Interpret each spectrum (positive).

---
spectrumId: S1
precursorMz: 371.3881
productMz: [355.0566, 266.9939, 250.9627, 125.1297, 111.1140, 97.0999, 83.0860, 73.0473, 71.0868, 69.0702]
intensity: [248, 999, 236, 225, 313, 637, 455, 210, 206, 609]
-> Composition C24H51O2+; not identified further. A better scan would help confirm this. Much of the strong signal is not assigned to this ion. Eluted at 577 s.

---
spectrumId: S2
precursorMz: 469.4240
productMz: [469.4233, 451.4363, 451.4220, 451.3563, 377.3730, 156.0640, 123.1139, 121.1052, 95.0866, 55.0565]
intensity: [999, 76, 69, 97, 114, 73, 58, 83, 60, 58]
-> Best ion formula, uncertain: C29H57O4+. Eluted at 577 s.

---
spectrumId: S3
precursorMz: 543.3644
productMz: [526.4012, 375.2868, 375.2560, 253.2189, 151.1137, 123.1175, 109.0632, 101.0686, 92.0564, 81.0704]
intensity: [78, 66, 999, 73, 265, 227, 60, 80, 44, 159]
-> Best ion formula, uncertain: C33H51O6+. This ion alone may not settle the call. Eluted at 577 s.

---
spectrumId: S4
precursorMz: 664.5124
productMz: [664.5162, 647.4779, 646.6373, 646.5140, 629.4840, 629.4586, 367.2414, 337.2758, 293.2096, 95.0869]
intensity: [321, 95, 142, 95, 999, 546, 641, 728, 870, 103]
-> Best ion formula, uncertain: C37H71NNaO7+. This ion alone may not settle the call. Eluted at 577 s.

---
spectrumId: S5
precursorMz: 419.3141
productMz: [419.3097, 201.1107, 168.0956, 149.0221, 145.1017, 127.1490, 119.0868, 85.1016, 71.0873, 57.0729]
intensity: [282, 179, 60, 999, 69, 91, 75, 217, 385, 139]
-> [M+H]+ of C26H42O4; a weak lead is Diisononyl phthalate, CC(C)CCCCCCOC(=O)c1ccccc1C(=O)OCCCCCCC(C)C or something close to it. A better scan would help confirm this. Confidence 0.51. Eluted at 578 s.
Ranked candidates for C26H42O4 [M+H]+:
- 0.51 Diisononyl phthalate, CC(C)CCCCCCOC(=O)c1ccccc1C(=O)OCCCCCCC(C)C
- 0.04 Bis(3,5,5-trimethylhexyl) phthalate, CC(CCOC(=O)c1ccccc1C(=O)OCCC(C)CC(C)(C)C)CC(C)(C)C
- 0.03 bis(2,4-dimethylheptyl) benzene-1,2-dicarboxylate, CCCC(C)CC(C)COC(=O)c1ccccc1C(=O)OCC(C)CC(C)CCC
- 0.42 something else
Peak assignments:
- 85.1016: C6H13+
- 119.0868: C9H11+
- 127.1490: C9H19+
- 145.1017: C11H13+
- 149.0221: C8H5O3+
- 201.1107: C10H17O4+

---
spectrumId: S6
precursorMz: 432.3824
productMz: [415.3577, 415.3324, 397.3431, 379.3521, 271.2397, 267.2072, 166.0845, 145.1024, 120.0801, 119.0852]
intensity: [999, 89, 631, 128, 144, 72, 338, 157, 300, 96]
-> Best ion formula, uncertain: C28H50NO2+. Confidence 0.88. Eluted at 578 s.
Peak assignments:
- 119.0852: C9H11+
- 120.0801: C8H10N+
- 145.1024: C11H13+
- 415.3577: C28H47O2+ (NH3 lost)

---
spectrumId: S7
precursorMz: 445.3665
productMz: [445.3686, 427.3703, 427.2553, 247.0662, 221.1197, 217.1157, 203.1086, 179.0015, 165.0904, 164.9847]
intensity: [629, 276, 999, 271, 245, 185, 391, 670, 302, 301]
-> Best ion formula, uncertain: C29H49O3+. Much of the strong signal is not assigned to this ion. Eluted at 578 s.

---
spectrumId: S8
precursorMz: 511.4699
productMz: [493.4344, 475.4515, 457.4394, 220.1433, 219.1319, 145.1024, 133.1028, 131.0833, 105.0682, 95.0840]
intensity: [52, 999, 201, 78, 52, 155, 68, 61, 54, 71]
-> Best ion formula, uncertain: C32H63O4+. Confidence 0.53. Eluted at 578 s.
Peak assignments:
- 145.1024: C11H13+
- 457.4394: C32H57O+ (3 H2O lost)
- 475.4515: C32H59O2+ (2 H2O lost)

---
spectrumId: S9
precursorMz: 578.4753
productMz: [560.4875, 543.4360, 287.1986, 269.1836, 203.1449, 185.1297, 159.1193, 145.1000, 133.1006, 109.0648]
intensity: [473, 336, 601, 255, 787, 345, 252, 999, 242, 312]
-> Mass differences fit H2O + NH3 to 543.4360. Eluted at 578 s.

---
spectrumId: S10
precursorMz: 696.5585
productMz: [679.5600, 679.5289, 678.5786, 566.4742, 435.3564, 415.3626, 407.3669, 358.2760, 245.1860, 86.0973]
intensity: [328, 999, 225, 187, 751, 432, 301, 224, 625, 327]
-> Ion C38H74N5O6+, likely [M+NH4]+ of C38H70N4O6; structure open. Confidence 0.94. Eluted at 579 s.
Peak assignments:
- 86.0973: C5H12N+
- 245.1860: C12H25N2O3+
- 358.2760: C23H36NO2+
- 415.3626: C22H47N4O3+
- 566.4742: C34H64NO5+
- 679.5600: C38H73N5O5+•

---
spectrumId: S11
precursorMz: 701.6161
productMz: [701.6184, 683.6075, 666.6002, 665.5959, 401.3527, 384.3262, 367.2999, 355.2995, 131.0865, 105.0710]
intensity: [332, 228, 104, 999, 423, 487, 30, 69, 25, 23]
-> [M+H]+ of C44H80N2O4; a weak lead is CCCCCCC(O)CCCCCCCCCCC(=O)NCc1cccc(CNC(=O)CCCCCCCCCCC(O)CCCCCC)c1 or something close to it. Confidence 0.55. Eluted at 579 s.
Ranked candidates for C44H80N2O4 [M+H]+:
- 0.55 CCCCCCC(O)CCCCCCCCCCC(=O)NCc1cccc(CNC(=O)CCCCCCCCCCC(O)CCCCCC)c1
- 0.05 CCCCCCC(O)CCCCCCCCCCC(=O)NCc1ccc(CNC(=O)CCCCCCCCCCC(O)CCCCCC)cc1
- 0.40 something else
Peak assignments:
- 355.2995: C25H39O+
- 384.3262: C26H42NO+
- 401.3527: C26H45N2O+
- 665.5959: C44H77N2O2+ (2 H2O lost)
- 683.6075: C44H79N2O3+ (H2O lost)
- 701.6184: C44H81N2O4+ (precursor)

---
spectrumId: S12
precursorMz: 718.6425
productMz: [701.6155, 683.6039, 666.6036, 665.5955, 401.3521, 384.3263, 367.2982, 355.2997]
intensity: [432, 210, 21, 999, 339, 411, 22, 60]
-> Ion C44H84N3O4+, likely [M+NH4]+ of C44H80N2O4; structure open. Confidence 0.72. Eluted at 579 s.
Ranked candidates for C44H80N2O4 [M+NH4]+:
- 0.30 CCCCCCC(O)CCCCCCCCCCC(=O)NCc1cccc(CNC(=O)CCCCCCCCCCC(O)CCCCCC)c1
- 0.08 CCCCCCC(O)CCCCCCCCCCC(=O)NCc1ccc(CNC(=O)CCCCCCCCCCC(O)CCCCCC)cc1
- 0.62 something else
Peak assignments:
- 355.2997: C25H39O+
- 384.3263: C26H42NO+
- 401.3521: C26H45N2O+
- 665.5955: C44H77N2O2+ (2 H2O + NH3 lost)
- 683.6039: C44H79N2O3+ (H2O + NH3 lost)
- 701.6155: C44H81N2O4+ (NH3 lost)

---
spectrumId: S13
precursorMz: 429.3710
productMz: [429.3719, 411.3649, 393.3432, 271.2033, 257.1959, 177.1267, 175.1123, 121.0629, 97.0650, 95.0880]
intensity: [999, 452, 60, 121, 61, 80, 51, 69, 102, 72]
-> Best ion formula, uncertain: C29H49O2+. A better scan would help confirm this. Confidence 0.79. Eluted at 579 s.
Peak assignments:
- 97.0650: C6H9O+
- 175.1123: C12H15O+
- 177.1267: C12H17O+
- 411.3649: C29H47O+ (H2O lost)
- 429.3719: C29H49O2+ (precursor)

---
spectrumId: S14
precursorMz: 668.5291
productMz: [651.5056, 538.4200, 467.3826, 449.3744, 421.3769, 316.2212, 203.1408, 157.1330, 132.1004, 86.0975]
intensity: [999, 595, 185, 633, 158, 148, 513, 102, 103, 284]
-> Ion C36H70N5O6+, likely [M+NH4]+ of C36H66N4O6; structure open. Likely class: Peptidomimetics. Confidence 0.89. Eluted at 579 s.
Peak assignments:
- 86.0975: C5H12N+
- 157.1330: C8H17N2O+
- 203.1408: C12H17N3+•
- 316.2212: C15H30N3O4+
- 449.3744: C27H49N2O3+
- 538.4200: C30H56N3O5+
- 651.5056: C36H67N4O6+ (NH3 lost)

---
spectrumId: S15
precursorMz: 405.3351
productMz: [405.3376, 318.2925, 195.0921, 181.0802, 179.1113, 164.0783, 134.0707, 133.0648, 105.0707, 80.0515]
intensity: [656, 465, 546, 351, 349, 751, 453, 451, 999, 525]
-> Small ions: 105.0707 C8H9+. Eluted at 580 s.

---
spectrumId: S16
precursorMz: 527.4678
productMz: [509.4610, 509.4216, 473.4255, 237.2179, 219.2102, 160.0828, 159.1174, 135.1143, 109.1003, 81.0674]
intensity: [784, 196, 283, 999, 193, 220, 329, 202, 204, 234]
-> Best ion formula, uncertain: C32H63O5+. Eluted at 580 s.

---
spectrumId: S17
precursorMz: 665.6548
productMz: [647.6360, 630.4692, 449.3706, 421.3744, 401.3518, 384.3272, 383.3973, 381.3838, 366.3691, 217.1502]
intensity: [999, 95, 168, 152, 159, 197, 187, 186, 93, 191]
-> Composition C42H85N2O3+; not identified further. A better scan would help confirm this. Eluted at 580 s.

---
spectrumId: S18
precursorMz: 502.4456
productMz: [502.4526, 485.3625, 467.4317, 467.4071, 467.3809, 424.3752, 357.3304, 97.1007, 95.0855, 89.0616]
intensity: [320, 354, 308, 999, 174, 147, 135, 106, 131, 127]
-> Best ion formula, uncertain: C29H60NO5+. Confidence 0.61. Eluted at 581 s.
Peak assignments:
- 95.0855: C7H11+
- 97.1007: C7H13+
- 467.4071: C29H55O4+ (H2O + NH3 lost)
- 502.4526: C29H60NO5+ (precursor)

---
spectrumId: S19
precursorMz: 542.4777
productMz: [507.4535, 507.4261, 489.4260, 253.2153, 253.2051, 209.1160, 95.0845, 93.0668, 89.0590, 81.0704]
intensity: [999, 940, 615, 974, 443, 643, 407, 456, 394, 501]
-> Best ion formula, uncertain: C32H64NO5+. Confidence 0.59. Eluted at 581 s.
Peak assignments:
- 81.0704: C6H9+
- 95.0845: C7H11+
- 209.1160: C12H17O3+
- 253.2153: C16H29O2+

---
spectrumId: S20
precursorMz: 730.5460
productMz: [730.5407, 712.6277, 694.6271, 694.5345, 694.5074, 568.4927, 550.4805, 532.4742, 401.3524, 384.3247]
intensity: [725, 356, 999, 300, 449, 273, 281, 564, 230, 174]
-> Best ion formula, uncertain: C40H76NO10+. Eluted at 581 s.

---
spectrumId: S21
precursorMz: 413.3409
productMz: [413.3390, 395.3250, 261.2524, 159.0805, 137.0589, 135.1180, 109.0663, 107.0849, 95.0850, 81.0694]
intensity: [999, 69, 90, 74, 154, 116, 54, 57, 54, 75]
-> Composition C28H45O2+; not identified further. Eluted at 582 s.

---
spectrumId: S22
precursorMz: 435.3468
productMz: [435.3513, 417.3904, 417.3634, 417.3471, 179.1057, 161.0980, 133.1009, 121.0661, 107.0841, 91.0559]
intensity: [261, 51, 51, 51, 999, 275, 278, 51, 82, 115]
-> Ion C27H47O4+, likely [M+H]+ of C27H46O4; structure open. A better scan would help confirm this. Confidence 0.81. Eluted at 582 s.
Ranked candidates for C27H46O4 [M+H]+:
- 0.19 3-O-palmitoylloliolide, CCCCCCCCCCCCCCCC(=O)OC1CC(C)(C)C2=CC(=O)OC2(C)C1
- 0.81 something else
Peak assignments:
- 133.1009: C10H13+
- 179.1057: C11H15O2+
- 435.3513: C27H47O4+ (precursor)

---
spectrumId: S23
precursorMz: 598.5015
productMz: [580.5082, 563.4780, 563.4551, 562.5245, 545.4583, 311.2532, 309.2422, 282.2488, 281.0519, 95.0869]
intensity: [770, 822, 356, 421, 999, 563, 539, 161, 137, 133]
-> Best ion formula, uncertain: C35H68NO6+. A better scan would help confirm this. Much of the strong signal is not assigned to this ion. Eluted at 582 s.

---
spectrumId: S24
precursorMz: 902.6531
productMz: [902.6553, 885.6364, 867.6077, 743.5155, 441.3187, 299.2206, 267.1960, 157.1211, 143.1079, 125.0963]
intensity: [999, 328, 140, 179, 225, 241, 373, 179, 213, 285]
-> Best ion formula, uncertain: C49H92NO13+. Confidence 0.53. Eluted at 582 s.
Peak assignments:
- 125.0963: C8H13O+
- 157.1211: C9H17O2+
- 267.1960: C16H27O3+
- 299.2206: C17H31O4+
- 441.3187: C25H45O6+
- 743.5155: C40H73NO11+•
- 885.6364: C49H89O13+ (NH3 lost)
- 902.6553: C49H92NO13+ (precursor)

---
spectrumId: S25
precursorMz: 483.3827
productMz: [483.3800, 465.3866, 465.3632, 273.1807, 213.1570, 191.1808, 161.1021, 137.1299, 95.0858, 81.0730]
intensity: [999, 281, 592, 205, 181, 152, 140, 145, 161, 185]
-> Best ion formula, uncertain: C32H51O3+. A better scan would help confirm this. Much of the strong signal is not assigned to this ion. Eluted at 583 s.

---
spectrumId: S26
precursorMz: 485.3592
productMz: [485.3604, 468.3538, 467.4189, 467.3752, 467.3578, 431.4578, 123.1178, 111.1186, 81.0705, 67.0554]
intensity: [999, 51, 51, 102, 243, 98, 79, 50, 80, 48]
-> Best ion formula, uncertain: C29H50NaO4+. This ion alone may not settle the call. Eluted at 583 s.

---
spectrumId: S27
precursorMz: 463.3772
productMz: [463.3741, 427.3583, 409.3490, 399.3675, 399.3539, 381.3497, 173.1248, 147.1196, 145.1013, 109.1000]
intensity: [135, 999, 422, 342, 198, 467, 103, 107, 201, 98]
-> Ion C29H51O4+, likely [M+H]+ of C29H50O4; structure open. Confidence 0.80. Eluted at 583 s.
Ranked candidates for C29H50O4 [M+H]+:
- 0.09 CC(CCC(=O)C(C)(C)C)C1CCC2C3C(O)CC4(C)CC(O)CCC4(C)C3CC(O)C12C
- 0.05 CC(CCC(=O)C(C)(C)C)C1CCC2C1(C)C(O)CC1C3(C)CCC(O)CC3CC(O)C12C
- 0.86 something else
Peak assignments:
- 109.1000: C8H13+
- 145.1013: C11H13+
- 381.3497: C28H45+ (CH6O4 lost)
- 409.3490: C29H45O+ (3 H2O lost)
- 427.3583: C29H47O2+ (2 H2O lost)
- 463.3741: C29H51O4+ (precursor)

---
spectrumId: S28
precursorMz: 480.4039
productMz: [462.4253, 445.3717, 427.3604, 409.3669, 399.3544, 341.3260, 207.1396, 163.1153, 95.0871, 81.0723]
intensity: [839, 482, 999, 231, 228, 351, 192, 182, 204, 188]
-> Best ion formula, uncertain: C29H54NO4+. A better scan would help confirm this. Eluted at 583 s.

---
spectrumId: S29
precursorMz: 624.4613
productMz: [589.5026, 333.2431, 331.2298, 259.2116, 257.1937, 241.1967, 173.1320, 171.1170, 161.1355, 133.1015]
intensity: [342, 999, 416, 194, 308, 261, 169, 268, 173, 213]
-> Best ion formula, uncertain: C39H62NO5+. Confidence 0.83. Eluted at 583 s.
Peak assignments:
- 133.1015: C10H13+
- 171.1170: C13H15+
- 173.1320: C13H17+
- 241.1967: C18H25+
- 331.2298: C24H29N+•
- 333.2431: C21H33O3+

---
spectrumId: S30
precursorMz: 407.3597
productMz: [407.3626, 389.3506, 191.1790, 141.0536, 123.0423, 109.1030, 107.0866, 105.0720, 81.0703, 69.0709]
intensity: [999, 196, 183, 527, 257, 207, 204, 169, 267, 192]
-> Mass differences fit H2O to 389.3506. Small ions: 107.0866 C8H11+, 81.0703 C6H9+, 69.0709 C5H9+. Eluted at 584 s.

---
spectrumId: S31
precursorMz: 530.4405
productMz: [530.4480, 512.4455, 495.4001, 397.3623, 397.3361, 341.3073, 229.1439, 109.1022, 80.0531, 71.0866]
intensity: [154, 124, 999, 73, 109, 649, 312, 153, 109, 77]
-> Small ions: 109.1022 C8H13+, 71.0866 C5H11+. Eluted at 584 s.

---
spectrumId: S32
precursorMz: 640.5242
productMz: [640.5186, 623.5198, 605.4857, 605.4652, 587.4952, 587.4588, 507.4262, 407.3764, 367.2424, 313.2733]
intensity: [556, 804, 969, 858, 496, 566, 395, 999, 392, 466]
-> Mass differences fit H2O + NH3 to 605.4857. Eluted at 584 s.

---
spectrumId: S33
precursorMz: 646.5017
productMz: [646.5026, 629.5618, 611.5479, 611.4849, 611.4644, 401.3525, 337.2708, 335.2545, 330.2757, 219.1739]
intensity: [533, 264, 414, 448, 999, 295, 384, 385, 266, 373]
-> Mass differences fit H2O + NH3 to 611.4644. Eluted at 584 s.

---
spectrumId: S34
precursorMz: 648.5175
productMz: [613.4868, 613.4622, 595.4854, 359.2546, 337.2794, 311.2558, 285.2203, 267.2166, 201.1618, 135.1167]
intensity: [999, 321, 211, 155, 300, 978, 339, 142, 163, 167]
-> Best ion formula, uncertain: C39H70NO6+. Eluted at 584 s.
Peak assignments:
- 135.1167: C10H15+
- 285.2203: C20H29O+
- 311.2558: C19H35O3+
- 613.4868: C39H65O5+ (H2O + NH3 lost)

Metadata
Source given for the study: unidentified soil organisms
Mass spectrometer: TripleTOF 5600
Material: soil
Method: positive mode, TripleTOF 5600
Data set: Nitrogen deposition soil samples
